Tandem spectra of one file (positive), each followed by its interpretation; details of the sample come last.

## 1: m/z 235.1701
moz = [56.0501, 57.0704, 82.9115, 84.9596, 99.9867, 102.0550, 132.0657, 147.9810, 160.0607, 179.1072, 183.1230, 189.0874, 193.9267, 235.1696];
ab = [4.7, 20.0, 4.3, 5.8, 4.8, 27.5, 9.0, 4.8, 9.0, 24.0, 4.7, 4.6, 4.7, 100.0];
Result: Ion formula probably C15H23O2+. Retention 5.4 min.

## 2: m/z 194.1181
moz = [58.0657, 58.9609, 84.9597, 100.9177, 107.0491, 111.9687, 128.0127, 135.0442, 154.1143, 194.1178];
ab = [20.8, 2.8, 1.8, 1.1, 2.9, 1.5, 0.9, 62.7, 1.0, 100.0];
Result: [M]+ of C11H16NO2; best candidate, uncertain: (4-carboxyphenyl)methyl-trimethylazanium, C[N+](C)(C)Cc1ccc(C(=O)O)cc1. (p = 0.58). Retention 5.6 min.
Possible structures for C11H16NO2 [M]+ (probability): (4-carboxyphenyl)methyl-trimethylazanium, C[N+](C)(C)Cc1ccc(C(=O)O)cc1, p=0.58; (3-carboxyphenyl)methyl-trimethylazanium, C[N+](C)(C)Cc1cccc(C(=O)O)c1, p=0.06; none of these, p=0.36
Fragment ions: m/z 58.0657 C3H8N+ loss of C8H8O2; m/z 107.0491 C7H7O+ loss of C4H9NO; m/z 135.0442 C8H7O2+ loss of C3H9N; m/z 194.1178 C11H16NO2+ (precursor)

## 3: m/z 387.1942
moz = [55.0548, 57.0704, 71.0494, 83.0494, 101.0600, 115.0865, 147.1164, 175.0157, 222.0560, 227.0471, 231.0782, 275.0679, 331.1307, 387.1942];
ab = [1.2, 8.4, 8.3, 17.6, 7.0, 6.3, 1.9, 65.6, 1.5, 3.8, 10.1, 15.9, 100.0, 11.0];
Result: Ion formula probably C21H27N2O5+. (p = 0.75). Retention 4.3 min.
Fragment ions: m/z 57.0704 C4H9+; m/z 71.0494 C4H7O+; m/z 83.0494 C5H7O+; m/z 101.0600 C5H9O2+; m/z 115.0865 C5H11N2O+; m/z 231.0782 C12H11N2O3+ loss of C9H16O2; m/z 275.0679 C13H11N2O5+ loss of C8H16; m/z 331.1307 C17H19N2O5+ loss of C4H8; m/z 387.1942 C21H27N2O5+ (precursor)

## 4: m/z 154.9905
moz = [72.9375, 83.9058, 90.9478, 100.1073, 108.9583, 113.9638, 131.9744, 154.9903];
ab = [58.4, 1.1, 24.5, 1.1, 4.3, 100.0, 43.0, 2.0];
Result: Likely inorganic or metal-containing ion. (p = 0.80). Retention 2.7 min.

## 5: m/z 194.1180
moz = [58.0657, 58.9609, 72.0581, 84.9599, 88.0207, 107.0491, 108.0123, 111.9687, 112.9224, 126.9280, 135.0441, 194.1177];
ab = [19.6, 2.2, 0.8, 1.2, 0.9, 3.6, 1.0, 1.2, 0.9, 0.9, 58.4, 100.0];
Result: [M]+ of C11H16NO2; best candidate, uncertain: (4-carboxyphenyl)methyl-trimethylazanium, C[N+](C)(C)Cc1ccc(C(=O)O)cc1. (p = 0.58). Retention 4.6 min.
Possible structures for C11H16NO2 [M]+ (probability): (4-carboxyphenyl)methyl-trimethylazanium, C[N+](C)(C)Cc1ccc(C(=O)O)cc1, p=0.58; (3-carboxyphenyl)methyl-trimethylazanium, C[N+](C)(C)Cc1cccc(C(=O)O)c1, p=0.06; none of these, p=0.36
Fragment ions: m/z 58.0657 C3H8N+ loss of C8H8O2; m/z 107.0491 C7H7O+ loss of C4H9NO; m/z 135.0441 C8H7O2+ loss of C3H9N; m/z 194.1177 C11H16NO2+ (precursor)

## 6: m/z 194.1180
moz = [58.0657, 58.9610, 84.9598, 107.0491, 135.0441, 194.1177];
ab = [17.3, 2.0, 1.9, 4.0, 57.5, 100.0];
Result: [M]+ of C11H16NO2; best candidate, uncertain: (4-carboxyphenyl)methyl-trimethylazanium, C[N+](C)(C)Cc1ccc(C(=O)O)cc1. (p = 0.58). Retention 3.5 min.
Possible structures for C11H16NO2 [M]+ (probability): (4-carboxyphenyl)methyl-trimethylazanium, C[N+](C)(C)Cc1ccc(C(=O)O)cc1, p=0.58; (3-carboxyphenyl)methyl-trimethylazanium, C[N+](C)(C)Cc1cccc(C(=O)O)c1, p=0.06; none of these, p=0.36
Fragment ions: m/z 58.0657 C3H8N+ loss of C8H8O2; m/z 107.0491 C7H7O+ loss of C4H9NO; m/z 135.0441 C8H7O2+ loss of C3H9N; m/z 194.1177 C11H16NO2+ (precursor)

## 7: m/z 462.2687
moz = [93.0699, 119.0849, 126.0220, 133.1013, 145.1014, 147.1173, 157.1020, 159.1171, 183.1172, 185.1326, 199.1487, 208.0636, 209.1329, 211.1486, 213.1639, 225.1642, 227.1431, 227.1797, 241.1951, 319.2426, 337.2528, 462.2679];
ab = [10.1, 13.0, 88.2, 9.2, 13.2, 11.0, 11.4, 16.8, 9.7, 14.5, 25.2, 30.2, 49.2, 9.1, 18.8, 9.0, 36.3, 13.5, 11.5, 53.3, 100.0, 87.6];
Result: Ion formula probably C26H40NO4S+. (p = 0.64). Retention 2.9 min.
Fragment ions: m/z 93.0699 C7H9+; m/z 119.0849 C9H11+; m/z 126.0220 C2H8NO3S+; m/z 133.1013 C10H13+; m/z 145.1014 C11H13+; m/z 147.1173 C11H15+; m/z 157.1020 C12H13+; m/z 159.1171 C12H15+; m/z 183.1172 C14H15+; m/z 185.1326 C14H17+; m/z 199.1487 C15H19+; m/z 208.0636 C7H14NO4S+; m/z 209.1329 C16H17+; m/z 211.1486 C16H19+; m/z 213.1639 C16H21+; m/z 225.1642 C17H21+; m/z 227.1431 C16H19O+; m/z 227.1797 C17H23+; m/z 241.1951 C18H25+; m/z 319.2426 C24H31+ loss of C2H9NO4S; m/z 337.2528 C24H33O+ loss of C2H7NO3S; m/z 462.2679 C26H40NO4S+ (precursor)

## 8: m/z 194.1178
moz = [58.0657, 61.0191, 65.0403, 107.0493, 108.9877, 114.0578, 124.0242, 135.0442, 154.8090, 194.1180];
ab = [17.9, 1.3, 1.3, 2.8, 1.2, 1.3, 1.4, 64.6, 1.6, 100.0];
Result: [M]+ of C11H16NO2; best candidate, uncertain: (4-carboxyphenyl)methyl-trimethylazanium, C[N+](C)(C)Cc1ccc(C(=O)O)cc1. (p = 0.58). Retention 3.0 min.
Possible structures for C11H16NO2 [M]+ (probability): (4-carboxyphenyl)methyl-trimethylazanium, C[N+](C)(C)Cc1ccc(C(=O)O)cc1, p=0.58; (3-carboxyphenyl)methyl-trimethylazanium, C[N+](C)(C)Cc1cccc(C(=O)O)c1, p=0.06; none of these, p=0.36
Fragment ions: m/z 58.0657 C3H8N+ loss of C8H8O2; m/z 107.0493 C7H7O+ loss of C4H9NO; m/z 135.0442 C8H7O2+ loss of C3H9N; m/z 194.1180 C11H16NO2+ (precursor)

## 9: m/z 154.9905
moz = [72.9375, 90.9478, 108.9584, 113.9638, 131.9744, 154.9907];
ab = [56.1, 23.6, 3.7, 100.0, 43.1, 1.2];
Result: Likely inorganic or metal-containing ion. (p = 0.80). Retention 4.4 min.

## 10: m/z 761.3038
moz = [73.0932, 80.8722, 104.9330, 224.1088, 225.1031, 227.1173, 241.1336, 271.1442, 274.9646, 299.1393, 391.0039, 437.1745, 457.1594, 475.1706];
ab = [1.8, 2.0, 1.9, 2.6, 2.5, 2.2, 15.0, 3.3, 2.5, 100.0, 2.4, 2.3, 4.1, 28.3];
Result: Ion C39H45N4O12+, likely [M+H]+ of C39H44N4O12; structure open. (p = 0.72). Retention 4.1 min.
Possible structures for C39H44N4O12 [M+H]+ (probability): Bilirubin glucuronide, C=CC1=C(C)C(=Cc2[nH]c(Cc3[nH]c(C=C4NC(=O)C(C)=C4C=C)c(C)c3CCC(=O)O)c(CCC(=O)OC3OC(C(=O)O)C(O)C(O)C3O)c2C)NC1=O, p=0.27; mono(glucosyluronic acid)bilirubin, C=CC1=C(C)C(=Cc2[nH]c(Cc3[nH]c(C=C4NC(=O)C(C)=C4C=C)c(C)c3CCC(=O)OC3OC(C(=O)O)C(O)C(O)C3O)c(CCC(=O)O)c2C)NC1=O, p=0.24; C=CC1=C(C)C(=Cc2[nH]c(Cc3[nH]c(C=C4NC(=O)C(C)=C4C=C)c(C)c3CCC(=O)OC3C(O)C(O)OC(C(=O)O)C3O)c(CCC(=O)O)c2C)NC1=O, p=0.06; C=CC1=C(C)C(=Cc2[nH]c(Cc3[nH]c(C=C4NC(=O)C(C)=C4C=C)c(C)c3CCC(=O)O)c(CCC(=O)OC3C(O)C(O)OC(C(=O)O)C3O)c2C)NC1=O, p=0.06; C=CC1=C(C)C(=Cc2[nH]c(Cc3[nH]c(C=C4NC(=O)C(C)=C4C=C)c(C)c3CCC(=O)O)c(CCC(=O)OC3C(O)OC(C(=O)O)C(O)C3O)c2C)NC1=O, p=0.04; none of these, p=0.33
Fragment ions: m/z 241.1336 C15H17N2O+; m/z 299.1393 C17H19N2O3+

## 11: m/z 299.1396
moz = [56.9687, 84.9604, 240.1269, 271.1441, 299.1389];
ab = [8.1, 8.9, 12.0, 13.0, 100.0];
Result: Ion formula probably C17H19N2O3+. (p = 0.84). Retention 4.0 min.
Possible structures for C17H18N2O3 [M+H]+ (probability): O=C(O)COc1cccc2c1CCC(C=Cc1cnc[nH]1)C2, p=0.07; CC#Cc1ccc(C2C(=O)N3CCCCN3C2=O)c(OC)c1, p=0.04; CN(C)c1ccc2c(c1)CCC(=O)C1=C2NC(C(=O)O)C=C1, p=0.03; none of these, p=0.86
Fragment ions: m/z 240.1269 C15H16N2O+•; m/z 271.1441 C16H19N2O2+ loss of CO; m/z 299.1389 C17H19N2O3+ (precursor)

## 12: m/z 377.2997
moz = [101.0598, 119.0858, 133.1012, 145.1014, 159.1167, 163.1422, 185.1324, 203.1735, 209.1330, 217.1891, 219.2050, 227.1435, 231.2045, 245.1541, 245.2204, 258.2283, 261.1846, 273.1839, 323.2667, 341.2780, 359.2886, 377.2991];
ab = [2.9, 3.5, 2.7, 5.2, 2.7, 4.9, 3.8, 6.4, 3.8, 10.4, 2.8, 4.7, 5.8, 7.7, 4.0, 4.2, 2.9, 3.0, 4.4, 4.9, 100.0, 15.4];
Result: Candidate ion formulas, none certain: C19H41N2O5+ (score 0.27, explains 43%). Losses from the precursor: H2O to 359.2886. By mass alone: 145.1014 C11H13+. Retention 3.6 min.

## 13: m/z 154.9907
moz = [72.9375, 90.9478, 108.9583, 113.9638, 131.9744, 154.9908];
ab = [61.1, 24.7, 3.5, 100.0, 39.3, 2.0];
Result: Likely inorganic or metal-containing ion. (p = 0.80). Retention 5.8 min.

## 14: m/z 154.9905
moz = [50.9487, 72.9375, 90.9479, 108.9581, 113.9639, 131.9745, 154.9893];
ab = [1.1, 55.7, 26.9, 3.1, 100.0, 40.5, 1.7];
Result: Likely inorganic or metal-containing ion. (p = 0.80). Retention 3.2 min.

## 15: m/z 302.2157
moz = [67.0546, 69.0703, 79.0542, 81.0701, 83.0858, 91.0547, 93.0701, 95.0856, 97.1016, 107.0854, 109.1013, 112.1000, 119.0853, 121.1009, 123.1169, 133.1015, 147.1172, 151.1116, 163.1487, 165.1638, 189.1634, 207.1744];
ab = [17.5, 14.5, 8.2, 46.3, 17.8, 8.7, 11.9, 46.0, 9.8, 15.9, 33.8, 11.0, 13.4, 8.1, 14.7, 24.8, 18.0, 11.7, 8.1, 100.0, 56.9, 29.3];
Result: Ion formula probably C16H32NO2S+. (p = 0.81). Retention 3.9 min.
Fragment ions: m/z 67.0546 C5H7+; m/z 69.0703 C5H9+; m/z 79.0542 C6H7+; m/z 81.0701 C6H9+; m/z 83.0858 C6H11+; m/z 91.0547 C7H7+; m/z 93.0701 C7H9+; m/z 95.0856 C7H11+; m/z 97.1016 C7H13+; m/z 107.0854 C8H11+ loss of C8H21NO2S; m/z 109.1013 C8H13+ loss of C8H19NO2S; m/z 119.0853 C9H11+ loss of C7H21NO2S; m/z 121.1009 C9H13+ loss of C7H19NO2S; m/z 123.1169 C9H15+ loss of C7H17NO2S; m/z 133.1015 C10H13+ loss of C6H19NO2S; m/z 147.1172 C11H15+ loss of C5H17NO2S; m/z 151.1116 C10H15O+ loss of C6H17NOS; m/z 163.1487 C12H19+ loss of C4H13NO2S; m/z 165.1638 C12H21+ loss of C4H11NO2S; m/z 189.1634 C14H21+ loss of C2H11NO2S; m/z 207.1744 C14H23O+ loss of C2H9NOS

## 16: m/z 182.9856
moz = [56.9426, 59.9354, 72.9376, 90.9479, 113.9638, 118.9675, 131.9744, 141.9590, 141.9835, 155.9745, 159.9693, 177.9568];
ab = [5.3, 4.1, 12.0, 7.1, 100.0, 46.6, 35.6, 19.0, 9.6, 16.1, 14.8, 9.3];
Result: Likely inorganic or metal-containing ion. (p = 0.80). Retention 5.2 min.

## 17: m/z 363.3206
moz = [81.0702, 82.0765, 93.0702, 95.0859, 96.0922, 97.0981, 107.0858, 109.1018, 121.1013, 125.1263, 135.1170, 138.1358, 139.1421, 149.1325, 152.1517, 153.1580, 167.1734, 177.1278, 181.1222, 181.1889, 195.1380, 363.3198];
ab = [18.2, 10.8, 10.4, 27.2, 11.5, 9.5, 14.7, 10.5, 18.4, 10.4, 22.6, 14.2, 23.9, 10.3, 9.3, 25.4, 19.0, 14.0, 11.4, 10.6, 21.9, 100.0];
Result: By mass alone: 149.1325 C11H17+, 135.1170 C10H15+, 121.1013 C9H13+, 109.1018 C8H13+, 107.0858 C8H11+, 95.0859 C7H11+, 93.0702 C7H9+, 81.0702 C6H9+. Retention 5.8 min.

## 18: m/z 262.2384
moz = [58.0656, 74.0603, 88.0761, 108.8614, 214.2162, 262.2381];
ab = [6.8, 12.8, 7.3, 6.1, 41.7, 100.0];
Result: Ion C14H32NO3+, likely [M+H]+ of C14H31NO3; structure open. (p = 0.75). Retention 2.9 min.
Possible structures for C14H31NO3 [M+H]+ (probability): N,N-bis(2-hydroxyethyl)decan-1-amine oxide, CCCCCCCCCC[N+]([O-])(CCO)CCO, p=0.22; none of these, p=0.78
Fragment ions: m/z 58.0656 C3H8N+; m/z 74.0603 C3H8NO+ loss of C11H24O2; m/z 88.0761 C4H10NO+ loss of C10H22O2; m/z 214.2162 C13H28NO+ loss of CH4O2; m/z 262.2381 C14H32NO3+ (precursor)

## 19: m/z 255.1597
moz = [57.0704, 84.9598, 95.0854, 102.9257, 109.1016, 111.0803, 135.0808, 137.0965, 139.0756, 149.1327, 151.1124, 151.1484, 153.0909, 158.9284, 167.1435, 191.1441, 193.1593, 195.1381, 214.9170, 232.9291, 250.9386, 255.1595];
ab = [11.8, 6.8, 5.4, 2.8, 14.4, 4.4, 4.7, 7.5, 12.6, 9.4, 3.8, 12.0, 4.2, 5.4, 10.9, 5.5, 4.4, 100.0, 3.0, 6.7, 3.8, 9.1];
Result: Ion C14H23O4+, likely [M+H]+ of C14H22O4; structure open. (p = 0.89). Retention 3.4 min.
Fragment ions: m/z 57.0704 C4H9+ loss of C10H14O4; m/z 95.0854 C7H11+ loss of C7H12O4; m/z 109.1016 C8H13+ loss of C6H10O4; m/z 111.0803 C7H11O+ loss of C7H12O3; m/z 135.0808 C9H11O+ loss of C5H12O3; m/z 137.0965 C9H13O+ loss of C5H10O3; m/z 139.0756 C8H11O2+ loss of C6H12O2; m/z 149.1327 C11H17+ loss of C3H6O4; m/z 151.1484 C11H19+ loss of C3H4O4; m/z 153.0909 C9H13O2+ loss of C5H10O2; m/z 167.1435 C11H19O+ loss of C3H4O3; m/z 191.1441 C13H19O+ loss of CH2O2 + H2O; m/z 193.1593 C13H21O+ loss of CH2O3; m/z 195.1381 C12H19O2+ loss of C2H4O2; m/z 255.1595 C14H23O4+ (precursor)

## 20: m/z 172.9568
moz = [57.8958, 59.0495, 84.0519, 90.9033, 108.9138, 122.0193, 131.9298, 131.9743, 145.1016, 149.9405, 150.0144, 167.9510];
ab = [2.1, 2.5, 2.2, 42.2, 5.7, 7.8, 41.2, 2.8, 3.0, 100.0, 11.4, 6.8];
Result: Likely inorganic or metal-containing ion. (p = 0.80). Retention 4.6 min.

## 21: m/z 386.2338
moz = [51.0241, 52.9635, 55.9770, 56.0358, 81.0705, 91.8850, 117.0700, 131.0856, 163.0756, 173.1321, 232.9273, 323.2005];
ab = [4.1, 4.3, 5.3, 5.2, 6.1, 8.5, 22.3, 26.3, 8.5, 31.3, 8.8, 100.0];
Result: [M+NH4]+ of C23H28O4; best candidate, uncertain: CC(C(=O)O)c1ccc(CCCCCc2ccc(C(C)C(=O)O)cc2)cc1. (p = 0.52). Retention 4.9 min.
Possible structures for C23H28O4 [M+NH4]+ (probability): CC(C(=O)O)c1ccc(CCCCCc2ccc(C(C)C(=O)O)cc2)cc1, p=0.52; 2-[4-[7-[4-(carboxymethyl)phenyl]heptyl]phenyl]acetic acid, O=C(O)Cc1ccc(CCCCCCCc2ccc(CC(=O)O)cc2)cc1, p=0.09; CC(C(=O)O)c1ccc(CC(C)(C)Cc2ccc(C(C)C(=O)O)cc2)cc1, p=0.05; none of these, p=0.34
Fragment ions: m/z 51.0241 C4H3+; m/z 81.0705 C6H9+; m/z 117.0700 C9H9+; m/z 131.0856 C10H11+; m/z 163.0756 C10H11O2+; m/z 173.1321 C13H17+; m/z 323.2005 C22H27O2+ loss of CH5NO2

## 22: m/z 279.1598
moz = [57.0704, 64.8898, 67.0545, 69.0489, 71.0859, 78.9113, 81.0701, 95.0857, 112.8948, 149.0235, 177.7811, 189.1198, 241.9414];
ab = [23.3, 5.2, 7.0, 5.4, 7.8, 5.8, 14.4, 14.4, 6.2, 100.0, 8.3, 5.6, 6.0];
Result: [M+H]+ of C16H22O4; a weak lead is Dibutyl phthalate, CCCCOC(=O)c1ccccc1C(=O)OCCCC or something close to it. Class: Benzene and substituted derivatives. (p = 0.64). Retention 5.8 min.
Possible structures for C16H22O4 [M+H]+ (probability): Dibutyl phthalate, CCCCOC(=O)c1ccccc1C(=O)OCCCC, p=0.64; Diisobutyl phthalate, CC(C)COC(=O)c1ccccc1C(=O)OCC(C)C, p=0.08; none of these, p=0.28
Fragment ions: m/z 57.0704 C4H9+; m/z 67.0545 C5H7+; m/z 71.0859 C5H11+; m/z 81.0701 C6H9+ loss of C10H14O4; m/z 95.0857 C7H11+ loss of C9H12O4; m/z 149.0235 C8H5O3+ loss of C8H18O

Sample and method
Organism: Homo sapiens
Instrument: Q Exactive
Preparation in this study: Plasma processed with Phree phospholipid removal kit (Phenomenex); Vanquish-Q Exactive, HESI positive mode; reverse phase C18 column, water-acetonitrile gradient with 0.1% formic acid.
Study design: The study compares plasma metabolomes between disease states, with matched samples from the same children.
Extract: methanol-water 4:1
Material: blood plasma
Clinical group: Kawasaki disease, acute illness
Method: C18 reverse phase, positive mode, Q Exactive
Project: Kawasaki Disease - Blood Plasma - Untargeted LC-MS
